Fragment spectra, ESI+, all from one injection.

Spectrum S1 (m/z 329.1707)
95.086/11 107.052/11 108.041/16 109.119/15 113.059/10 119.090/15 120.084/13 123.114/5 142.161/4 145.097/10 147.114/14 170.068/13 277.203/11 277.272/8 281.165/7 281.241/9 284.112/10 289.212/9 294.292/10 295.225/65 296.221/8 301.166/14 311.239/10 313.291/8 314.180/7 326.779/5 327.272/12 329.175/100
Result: Losses from the precursor: C2H7N to 284.112, CH4S to 281.165. Small ions: 95.086 C7H11+. No confident formula. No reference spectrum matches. Elutes at 21.3 min.

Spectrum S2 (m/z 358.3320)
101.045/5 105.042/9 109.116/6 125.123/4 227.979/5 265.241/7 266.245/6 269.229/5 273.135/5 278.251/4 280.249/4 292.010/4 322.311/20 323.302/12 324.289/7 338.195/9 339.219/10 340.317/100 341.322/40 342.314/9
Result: Ion formula probably C21H44NO3+. (p = 0.87). Elutes at 21.3 min.
Assigned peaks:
340.317 = C21H42NO2+ (loss of H2O)
324.289 = C20H38NO2+ (loss of CH6O)
322.311 = C21H40NO+ (loss of 2 H2O)

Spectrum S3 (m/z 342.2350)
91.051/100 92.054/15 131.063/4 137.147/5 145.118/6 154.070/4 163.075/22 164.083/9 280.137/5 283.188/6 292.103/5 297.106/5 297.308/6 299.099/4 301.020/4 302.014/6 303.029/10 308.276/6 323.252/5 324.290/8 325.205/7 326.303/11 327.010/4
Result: Tentative formulas, best first: C17H32N3O4+, score 0.18. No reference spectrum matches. Elutes at 21.2 min.

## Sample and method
Species: Bacteria (unidentified marine isolate)
Instrument: micrOTOF-Q II
Method: C18 reverse phase, ESI positive, micrOTOF-Q II
Material: bacterial culture extract
Medium: A1 liquid medium
Extract: ethyl acetate
Insecticidal activity class: C
Dataset: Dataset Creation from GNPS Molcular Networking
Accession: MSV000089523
